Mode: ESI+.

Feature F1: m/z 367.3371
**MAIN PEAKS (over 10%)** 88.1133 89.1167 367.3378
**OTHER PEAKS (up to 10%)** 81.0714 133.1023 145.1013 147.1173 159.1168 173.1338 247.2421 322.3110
By mass alone: 159.1168 C12H15+, 147.1173 C11H15+, 145.1013 C11H13+. RT = 9.4 min

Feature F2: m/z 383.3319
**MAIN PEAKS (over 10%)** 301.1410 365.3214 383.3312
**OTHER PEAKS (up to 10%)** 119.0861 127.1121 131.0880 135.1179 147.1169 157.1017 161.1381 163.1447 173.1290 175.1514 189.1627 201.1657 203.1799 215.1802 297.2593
Best ion formula, uncertain: C27H43O+. RT = 9.4 min

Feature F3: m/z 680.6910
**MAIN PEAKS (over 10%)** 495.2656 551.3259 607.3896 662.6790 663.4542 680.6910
The ion is C44H90NO3+. Some main peaks are unassigned, so the spectrum may be mixed. RT = 9.4 min

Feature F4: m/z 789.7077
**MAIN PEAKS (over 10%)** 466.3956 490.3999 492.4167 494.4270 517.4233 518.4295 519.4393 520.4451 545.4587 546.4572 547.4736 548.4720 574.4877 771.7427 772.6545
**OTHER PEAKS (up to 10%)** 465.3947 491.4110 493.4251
The ion is C49H93N2O5+. This ion alone may not settle the call. RT = 9.4 min

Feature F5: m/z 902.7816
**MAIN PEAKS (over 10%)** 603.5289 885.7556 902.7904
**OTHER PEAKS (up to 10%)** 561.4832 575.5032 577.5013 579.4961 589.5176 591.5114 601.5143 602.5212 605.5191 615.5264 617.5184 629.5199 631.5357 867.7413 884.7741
Losses from the precursor: NH3 to 885.7556, H2O + NH3 to 867.7413. RT = 9.5 min

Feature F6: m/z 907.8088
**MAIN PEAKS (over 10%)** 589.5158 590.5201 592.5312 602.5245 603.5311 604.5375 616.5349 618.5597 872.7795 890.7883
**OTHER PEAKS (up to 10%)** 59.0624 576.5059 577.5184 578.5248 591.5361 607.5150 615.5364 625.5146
Best ion formula, uncertain: C55H107N2O7+. This ion alone may not settle the call. RT = 9.5 min.
Fragment ions: 577.5184: C37H69O4+; 591.5361: C38H71O4+; 592.5312: C37H70NO4+; 618.5597: C40H74O4+•; 625.5146: C36H69N2O6+

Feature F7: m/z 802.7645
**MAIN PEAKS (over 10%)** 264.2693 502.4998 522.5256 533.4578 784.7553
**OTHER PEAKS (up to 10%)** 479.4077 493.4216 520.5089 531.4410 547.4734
Likely formula C52H99NO4 ([M+H]+, ion C52H100NO4+). RT = 9.6 min.
Fragment ions: 264.2693: C18H34N+; 479.4077: C30H55O4+; 502.4998: C34H64NO+; 520.5089: C34H66NO2+; 522.5256: C34H68NO2+; 533.4578: C34H61O4+; 547.4734: C35H63O4+; 784.7553: C52H98NO3+ loss of H2O
Candidates for C52H99NO4 [M+H]+, with the chance of each: CCCCCCCCC=CCCCCCCCC(=O)OCC(NC(=O)CCCCCCCCCCCCCCC)C(O)C=CCCCCCCCCCCCCC, p=0.37; CCCCCCCCC=CCCCCCCCC(=O)NC(COC(=O)CCCCCCCCCCCCCCC)C(O)C=CCCCCCCCCCCCCC, p=0.06; none of these, p=0.57

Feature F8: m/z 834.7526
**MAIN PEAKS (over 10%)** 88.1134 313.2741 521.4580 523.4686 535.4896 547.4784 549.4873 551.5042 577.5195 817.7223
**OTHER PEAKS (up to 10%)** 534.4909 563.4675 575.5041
Best ion formula, uncertain: C52H100NO6+. This scan alone may not settle the call. RT = 9.6 min.
Fragment ions: 313.2741: C19H37O3+; 521.4580: C33H61O4+; 549.4873: C35H65O4+; 551.5042: C35H67O4+; 563.4675: C35H63O5+; 575.5041: C37H67O4+; 577.5195: C37H69O4+

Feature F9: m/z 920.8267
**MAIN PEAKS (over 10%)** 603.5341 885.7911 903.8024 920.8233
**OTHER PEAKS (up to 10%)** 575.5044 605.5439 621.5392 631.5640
Best ion formula, uncertain: C57H110NO7+. RT = 9.6 min.
Fragment ions: 575.5044: C37H67O4+; 603.5341: C39H71O4+; 631.5640: C41H75O4+; 885.7911: C57H105O6+ loss of H2O + NH3; 903.8024: C57H107O7+ loss of NH3; 920.8233: C57H110NO7+ precursor

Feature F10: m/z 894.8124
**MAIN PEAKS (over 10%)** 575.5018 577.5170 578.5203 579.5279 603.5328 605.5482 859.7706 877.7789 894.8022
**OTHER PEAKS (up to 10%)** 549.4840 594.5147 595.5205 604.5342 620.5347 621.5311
Losses from the precursor: H2O + NH3 to 859.7706. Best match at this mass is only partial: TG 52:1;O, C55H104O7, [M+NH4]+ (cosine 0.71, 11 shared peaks). RT = 9.7 min

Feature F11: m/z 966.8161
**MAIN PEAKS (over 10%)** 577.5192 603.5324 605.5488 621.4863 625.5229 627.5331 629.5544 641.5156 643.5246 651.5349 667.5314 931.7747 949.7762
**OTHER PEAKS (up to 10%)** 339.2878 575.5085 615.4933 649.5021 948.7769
Best ion formula, uncertain: C59H109NNaO7+. This ion alone may not settle the call. RT = 9.7 min.
Fragment ions: 615.4933: C37H68NaO5+; 621.4863: C39H66NaO4+; 641.5156: C41H69O5+; 643.5246: C39H72NaO5+; 651.5349: C41H72NaO4+

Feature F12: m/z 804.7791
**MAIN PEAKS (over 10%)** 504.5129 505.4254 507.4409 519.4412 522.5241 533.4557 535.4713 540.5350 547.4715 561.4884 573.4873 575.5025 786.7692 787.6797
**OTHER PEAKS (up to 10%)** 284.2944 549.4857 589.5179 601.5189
Best ion formula, uncertain: C52H102NO4+. RT = 9.7 min

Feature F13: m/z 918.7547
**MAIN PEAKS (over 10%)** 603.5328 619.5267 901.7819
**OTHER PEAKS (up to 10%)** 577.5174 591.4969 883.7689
Likely formula C59H96O6 ([M+NH4]+, ion C59H100NO6+). RT = 9.8 min.
Fragment ions: 577.5174: C37H69O4+; 591.4969: C37H67O5+; 603.5328: C39H71O4+; 619.5267: C39H71O5+

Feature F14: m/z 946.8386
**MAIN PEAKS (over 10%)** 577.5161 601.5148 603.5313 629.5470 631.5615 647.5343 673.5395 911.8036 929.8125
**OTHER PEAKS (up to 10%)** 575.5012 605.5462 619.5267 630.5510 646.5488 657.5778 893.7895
Best ion formula, uncertain: C59H112NO7+. RT = 9.8 min.
Fragment ions: 575.5012: C37H67O4+; 577.5161: C37H69O4+; 603.5313: C39H71O4+; 619.5267: C39H71O5+; 629.5470: C41H73O4+; 657.5778: C43H77O4+; 911.8036: C59H107O6+ loss of H2O + NH3; 929.8125: C59H109O7+ loss of NH3

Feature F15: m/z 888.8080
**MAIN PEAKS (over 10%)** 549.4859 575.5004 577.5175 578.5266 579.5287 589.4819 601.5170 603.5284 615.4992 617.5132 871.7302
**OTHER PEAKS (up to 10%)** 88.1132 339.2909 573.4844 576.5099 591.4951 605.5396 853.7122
Best ion formula, uncertain: C56H106NO6+. This scan alone may not settle the call. RT = 9.8 min.
Fragment ions: 339.2909: C21H39O3+; 549.4859: C35H65O4+; 573.4844: C37H65O4+; 575.5004: C37H67O4+; 577.5175: C37H69O4+; 589.4819: C37H65O5+; 591.4951: C37H67O5+; 601.5170: C39H69O4+; 617.5132: C39H69O5+

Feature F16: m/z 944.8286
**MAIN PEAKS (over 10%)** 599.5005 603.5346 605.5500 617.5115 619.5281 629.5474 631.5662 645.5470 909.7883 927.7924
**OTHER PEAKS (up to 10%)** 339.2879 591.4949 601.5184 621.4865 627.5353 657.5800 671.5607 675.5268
Likely formula C59H106O7 ([M+NH4]+, ion C59H110NO7+). Class: Glycerolipids. RT = 9.9 min.
Fragment ions: 339.2879: C21H39O3+; 591.4949: C37H67O5+; 599.5005: C39H67O4+; 601.5184: C39H69O4+; 603.5346: C39H71O4+; 605.5500: C39H73O4+; 617.5115: C39H69O5+; 619.5281: C39H71O5+; 627.5353: C41H71O4+; 629.5474: C41H73O4+; 631.5662: C41H75O4+; 645.5470: C41H73O5+; 657.5800: C43H77O4+; 671.5607: C43H75O5+; 909.7883: C59H105O6+ loss of H2O + NH3

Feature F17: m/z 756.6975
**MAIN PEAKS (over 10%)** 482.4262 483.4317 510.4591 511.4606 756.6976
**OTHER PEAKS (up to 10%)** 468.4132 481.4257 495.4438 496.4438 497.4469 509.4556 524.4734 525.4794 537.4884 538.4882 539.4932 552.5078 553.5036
Best ion formula, uncertain: C46H92NO6+. The selected precursor is its M+2 isotope peak. RT = 9.9 min

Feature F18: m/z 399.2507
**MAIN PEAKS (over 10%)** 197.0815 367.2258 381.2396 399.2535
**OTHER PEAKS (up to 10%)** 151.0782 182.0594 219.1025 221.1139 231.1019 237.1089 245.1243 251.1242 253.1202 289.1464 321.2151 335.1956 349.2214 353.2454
Best ion formula, uncertain: C25H35O4+. This scan alone may not settle the call. RT = 10.0 min.
Fragment ions: 197.0815: C10H13O4+; 219.1025: C13H15O3+; 231.1019: C14H15O3+; 353.2454: C24H33O2+ loss of CH2O2; 367.2258: C24H31O3+ loss of CH4O; 399.2535: C25H35O4+ precursor
Candidates for C25H36O5 [M+H-H2O]+, with the chance of each: manoalide, CC(=CCCC1=CCC(C2=CC(=O)OC2O)OC1O)CCC1=C(C)CCCC1(C)C, p=0.16; none of these, p=0.84

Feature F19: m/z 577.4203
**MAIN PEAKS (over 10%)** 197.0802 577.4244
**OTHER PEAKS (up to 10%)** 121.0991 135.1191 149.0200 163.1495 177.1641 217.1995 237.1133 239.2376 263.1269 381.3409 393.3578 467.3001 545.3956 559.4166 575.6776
Losses from the precursor: CH4O to 545.3956. Tentative formulas, best first: C33H57N2O6+, score 0.12. RT = 10.0 min

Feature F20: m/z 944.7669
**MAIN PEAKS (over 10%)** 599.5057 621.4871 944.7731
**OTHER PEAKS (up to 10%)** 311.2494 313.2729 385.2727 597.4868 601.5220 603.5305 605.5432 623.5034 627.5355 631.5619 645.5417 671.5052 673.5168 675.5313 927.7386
Best ion formula, uncertain: C61H102NO6+. RT = 10.1 min.
Fragment ions: 313.2729: C19H37O3+; 385.2727: C25H37O3+; 597.4868: C39H65O4+; 621.4871: C41H65O4+; 623.5034: C41H67O4+; 627.5355: C41H71O4+; 645.5417: C41H73O5+; 671.5052: C45H67O4+; 673.5168: C45H69O4+; 675.5313: C45H71O4+; 927.7386: C61H99O6+ loss of NH3; 944.7731: C61H102NO6+ precursor

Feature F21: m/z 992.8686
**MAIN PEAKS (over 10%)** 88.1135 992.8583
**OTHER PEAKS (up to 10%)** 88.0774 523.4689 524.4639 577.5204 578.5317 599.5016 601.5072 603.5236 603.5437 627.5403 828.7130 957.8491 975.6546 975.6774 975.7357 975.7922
Best ion formula, uncertain: C64H114NO6+. This scan alone may not settle the call. RT = 10.3 min

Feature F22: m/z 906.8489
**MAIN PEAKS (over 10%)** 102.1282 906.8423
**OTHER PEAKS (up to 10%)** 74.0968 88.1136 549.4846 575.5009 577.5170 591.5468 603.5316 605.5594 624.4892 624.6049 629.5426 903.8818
Best ion formula, uncertain: C57H112NO6+. Class: Glycerolipids. RT = 10.3 min.
Fragment ions: 549.4846: C35H65O4+; 577.5170: C37H69O4+; 906.8423: C57H112NO6+ precursor

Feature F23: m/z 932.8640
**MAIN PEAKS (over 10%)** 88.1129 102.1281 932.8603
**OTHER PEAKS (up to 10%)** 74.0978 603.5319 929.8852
Best ion formula, uncertain: C59H114NO6+. RT = 10.4 min.
Fragment ions: 603.5319: C39H71O4+; 932.8603: C59H114NO6+ precursor

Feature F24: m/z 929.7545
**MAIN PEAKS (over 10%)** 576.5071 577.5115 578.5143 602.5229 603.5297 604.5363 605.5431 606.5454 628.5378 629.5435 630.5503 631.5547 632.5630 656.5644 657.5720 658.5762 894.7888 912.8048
The ion is C59H102NaO6+. This ion alone may not settle the call. RT = 10.5 min

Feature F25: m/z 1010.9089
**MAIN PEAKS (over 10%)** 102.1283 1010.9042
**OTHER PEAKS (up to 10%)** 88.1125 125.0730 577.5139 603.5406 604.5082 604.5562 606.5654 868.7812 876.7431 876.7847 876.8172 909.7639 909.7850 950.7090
Best ion formula, uncertain: C65H120NO6+. This scan alone may not settle the call. RT = 10.6 min.
Fragment ions: 604.5082: C38H68O5+•; 604.5562: C43H72O+•; 876.8172: C59H106NO3+; 909.7850: C59H105O6+; 1010.9042: C65H120NO6+ precursor

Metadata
Sample: method: positive mode QTOF lipidomics; run type: pooled QC
Data set: Metabolomics Workbench ST000678 - GNPS - Functional genomics study on Non Alcoholic fatty liver disease (NAFLD)
